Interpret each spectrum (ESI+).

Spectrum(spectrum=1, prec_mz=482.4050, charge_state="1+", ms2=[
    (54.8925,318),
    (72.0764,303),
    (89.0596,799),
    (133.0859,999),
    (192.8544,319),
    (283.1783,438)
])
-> Ion C25H56NO7+, likely [M+NH4]+ of C25H52O7; structure open. Likely class: Organooxygen compounds. This scan alone may not settle the call. RT = 8.7 min Energy setting: 30.
Chance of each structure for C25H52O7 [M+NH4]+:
CCCCCCCCCCCCCOCCOCCOCCOCCOCCOCCO 22%
CCCCCCCCCCCC(C)OCCOCCOCCOCCOCCOCCO (in silico) 6%
something else 72%

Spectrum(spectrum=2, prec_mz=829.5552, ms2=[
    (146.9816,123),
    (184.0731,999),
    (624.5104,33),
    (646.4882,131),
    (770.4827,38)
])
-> Best ion formula, uncertain: C46H80NNaO8P+. Likely class: Glycerophospholipids. What was isolated is the M+1 isotope of that ion. RT = 8.7 min Energy setting: 30.

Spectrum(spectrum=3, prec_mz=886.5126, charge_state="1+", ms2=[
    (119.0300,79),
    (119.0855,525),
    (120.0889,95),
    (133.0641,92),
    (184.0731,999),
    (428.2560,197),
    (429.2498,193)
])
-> Small ions: 133.0641 C9H9O+, 119.0855 C9H11+. RT = 8.7 min Energy setting: 30.

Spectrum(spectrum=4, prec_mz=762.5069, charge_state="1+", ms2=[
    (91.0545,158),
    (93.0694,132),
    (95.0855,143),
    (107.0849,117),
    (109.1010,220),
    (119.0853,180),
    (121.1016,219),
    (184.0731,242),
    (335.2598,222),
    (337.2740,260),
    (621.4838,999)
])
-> Composition C43H73NO8P+; not identified further. Likely class: Glycerophospholipids. RT = 8.7 min Energy setting: 30.
Peaks:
m/z 91.0545 C7H7+
m/z 93.0694 C7H9+
m/z 95.0855 C7H11+
m/z 107.0849 C8H11+
m/z 109.1010 C8H13+
m/z 119.0853 C9H11+
m/z 121.1016 C9H13+
m/z 184.0731 C5H15NO4P+
m/z 335.2598 C24H33N+•

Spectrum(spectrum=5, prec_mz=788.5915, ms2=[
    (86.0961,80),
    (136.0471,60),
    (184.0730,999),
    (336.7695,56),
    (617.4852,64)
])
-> Best ion formula, uncertain: C42H83N3O8P+. Another ion of the same compound would help confirm this. RT = 8.7 min Energy setting: 30.
Peaks:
m/z 86.0961 C5H12N+
m/z 184.0730 C5H15NO4P+

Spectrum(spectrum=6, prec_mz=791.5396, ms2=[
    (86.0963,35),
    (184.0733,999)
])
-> Best ion formula, uncertain: C43H78NNaO8P+. Likely class: Glycerophospholipids. What was isolated is the M+1 isotope of that ion. RT = 8.7 min Energy setting: 30.

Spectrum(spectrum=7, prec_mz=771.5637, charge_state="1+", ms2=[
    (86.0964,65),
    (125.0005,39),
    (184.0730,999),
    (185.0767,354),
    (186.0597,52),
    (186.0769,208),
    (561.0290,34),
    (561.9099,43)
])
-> Likely the lipid PC 34:4 (C42H76NO8P, [M+NH4]+). RT = 8.7 min Energy setting: 30.
Peaks:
m/z 86.0964 C5H12N+
m/z 184.0730 C5H15NO4P+

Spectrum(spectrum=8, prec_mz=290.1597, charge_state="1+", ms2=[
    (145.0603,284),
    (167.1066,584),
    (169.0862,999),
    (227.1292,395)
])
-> Best ion formula, uncertain: C13H24NO6+. RT = 8.7 min Energy setting: 30.
Peaks:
m/z 167.1066 C10H15O2+
m/z 169.0862 C9H13O3+

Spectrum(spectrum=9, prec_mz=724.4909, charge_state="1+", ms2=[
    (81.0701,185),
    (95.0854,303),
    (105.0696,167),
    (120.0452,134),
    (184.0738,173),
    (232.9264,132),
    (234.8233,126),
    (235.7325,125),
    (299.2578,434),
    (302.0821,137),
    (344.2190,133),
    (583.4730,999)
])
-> Composition C40H71NO8P+; not identified further. RT = 8.7 min Energy setting: 30.

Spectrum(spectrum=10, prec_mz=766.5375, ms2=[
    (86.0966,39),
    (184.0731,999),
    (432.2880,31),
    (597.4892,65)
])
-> Ion C43H77NO8P+, likely [M+H]+ of C43H76NO8P; structure open. Likely class: Glycerophospholipids. RT = 8.7 min Energy setting: 30.
Peaks:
m/z 184.0731 C5H15NO4P+

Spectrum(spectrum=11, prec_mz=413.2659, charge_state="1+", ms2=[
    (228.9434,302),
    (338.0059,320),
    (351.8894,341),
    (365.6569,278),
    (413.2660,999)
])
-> Best ion formula, uncertain: C24H38NaO4+. This scan alone may not settle the call. Some main peaks are unassigned, so the spectrum may be mixed. RT = 8.7 min Energy setting: 30.

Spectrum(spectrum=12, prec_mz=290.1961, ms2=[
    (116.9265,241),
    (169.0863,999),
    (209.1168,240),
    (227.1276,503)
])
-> Best ion formula, uncertain: C14H28NO5+. This scan alone may not settle the call. Some main peaks are unassigned, so the spectrum may be mixed. The spectrum may be mixed. RT = 8.7 min Energy setting: 30.

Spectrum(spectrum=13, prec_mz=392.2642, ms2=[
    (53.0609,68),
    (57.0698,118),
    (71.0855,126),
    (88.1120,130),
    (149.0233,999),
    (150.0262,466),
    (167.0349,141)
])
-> Best ion formula, uncertain: C19H38NO7+. Another ion of the same compound would help confirm this. The spectrum may be mixed. RT = 8.7 min Energy setting: 30.
Peaks:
m/z 57.0698 C4H9+
m/z 71.0855 C5H11+
m/z 88.1120 C5H14N+
m/z 149.0233 C8H5O3+

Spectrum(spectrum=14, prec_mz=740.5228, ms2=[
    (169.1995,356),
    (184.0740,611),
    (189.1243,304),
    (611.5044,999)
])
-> Composition C41H75NO8P+; not identified further. This scan alone may not settle the call. RT = 8.7 min Energy setting: 30.

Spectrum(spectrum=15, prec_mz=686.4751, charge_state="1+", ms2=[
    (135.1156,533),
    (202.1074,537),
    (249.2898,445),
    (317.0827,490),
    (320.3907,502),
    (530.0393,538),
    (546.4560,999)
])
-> Best ion formula, uncertain: C37H69NO8P+. RT = 8.7 min Energy setting: 30.
Peaks:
m/z 135.1156 C10H15+
m/z 202.1074 C9H16NO4+

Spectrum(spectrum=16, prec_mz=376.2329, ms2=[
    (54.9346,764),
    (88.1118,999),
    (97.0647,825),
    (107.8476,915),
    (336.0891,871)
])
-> Best ion formula, uncertain: C18H34NO7+. This scan alone may not settle the call. Some main peaks are unassigned, so the spectrum may be mixed. RT = 8.7 min Energy setting: 30.

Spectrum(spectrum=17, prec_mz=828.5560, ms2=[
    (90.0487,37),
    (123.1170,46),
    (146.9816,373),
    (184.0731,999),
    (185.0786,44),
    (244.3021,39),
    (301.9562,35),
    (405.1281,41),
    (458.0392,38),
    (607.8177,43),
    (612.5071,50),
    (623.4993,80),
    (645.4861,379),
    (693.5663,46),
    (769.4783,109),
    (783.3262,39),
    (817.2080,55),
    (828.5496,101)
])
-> Likely the lipid PC 40:9 (C48H78NO8P, [M+H]+). This scan alone may not settle the call. RT = 8.7 min Energy setting: 30.
Peaks:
m/z 123.1170 C9H15+
m/z 184.0731 C5H15NO4P+
m/z 623.4993 C34H72O7P+
m/z 645.4861 C43H65O4+
m/z 769.4783 C45H70O8P+
m/z 828.5496 C48H79NO8P+ precursor

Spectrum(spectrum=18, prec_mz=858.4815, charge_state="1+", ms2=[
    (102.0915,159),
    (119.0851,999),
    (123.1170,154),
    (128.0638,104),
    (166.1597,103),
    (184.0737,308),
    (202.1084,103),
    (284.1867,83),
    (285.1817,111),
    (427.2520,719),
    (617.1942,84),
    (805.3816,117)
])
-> Small ions: 123.1170 C9H15+, 119.0851 C9H11+, 102.0915 C5H12NO+. RT = 8.7 min Energy setting: 30.

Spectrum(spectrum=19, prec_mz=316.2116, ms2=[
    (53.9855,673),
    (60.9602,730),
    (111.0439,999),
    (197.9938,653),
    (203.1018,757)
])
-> Best ion formula, uncertain: C16H30NO5+. Some main peaks are unassigned, so the spectrum may be mixed. The spectrum may be mixed. RT = 8.7 min Energy setting: 30.

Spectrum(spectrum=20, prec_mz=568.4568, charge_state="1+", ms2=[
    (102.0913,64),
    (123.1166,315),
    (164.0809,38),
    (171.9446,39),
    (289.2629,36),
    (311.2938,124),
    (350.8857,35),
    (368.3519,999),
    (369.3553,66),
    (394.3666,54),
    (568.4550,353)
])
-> Ion C33H62NO6+, likely [M+H]+ of C33H61NO6; structure open. RT = 8.7 min Energy setting: 30.
Chance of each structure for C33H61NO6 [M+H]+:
CCCCCCCCCCCCCCCCCC(=O)OCCN1C(C)(C)CC(OC(=O)CCC(=O)O)CC1(C)C (in silico) 21%
something else 79%
Peaks:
m/z 102.0913 C5H12NO+
m/z 123.1166 C9H15+
m/z 311.2938 C20H39O2+
m/z 368.3519 C23H46NO2+
m/z 394.3666 C25H48NO2+
m/z 568.4550 C33H62NO6+ precursor

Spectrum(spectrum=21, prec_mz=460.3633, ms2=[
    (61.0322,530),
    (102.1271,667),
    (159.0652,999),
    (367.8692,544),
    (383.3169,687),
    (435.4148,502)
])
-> Best ion formula, uncertain: C25H50NO6+. The spectrum may be mixed. RT = 8.7 min Energy setting: 30.

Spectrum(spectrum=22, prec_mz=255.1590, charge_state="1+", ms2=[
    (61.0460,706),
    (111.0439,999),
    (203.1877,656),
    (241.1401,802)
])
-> Best ion formula, uncertain: C14H23O4+. This scan alone may not settle the call. Some main peaks are unassigned, so the spectrum may be mixed. The spectrum may be mixed. RT = 8.7 min Energy setting: 30.

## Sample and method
Sample origin: Caenorhabditis elegans
MS platform: Thermo Orbitrap ID-X Tribrid
Sample: medium: NGM plates with OP50, 51 mM NaCl; genotype: osm-8(dr170) ptr-23(dr180) double mutant; method: positive mode lipidomics, C18; time: day 1 adult; material: whole worms (day 1 adults); chromatography: Reversed phase; Thermo Accucore Vanquish C18+ UHPLC (100 x 2.1mm, 1.5um)
Study: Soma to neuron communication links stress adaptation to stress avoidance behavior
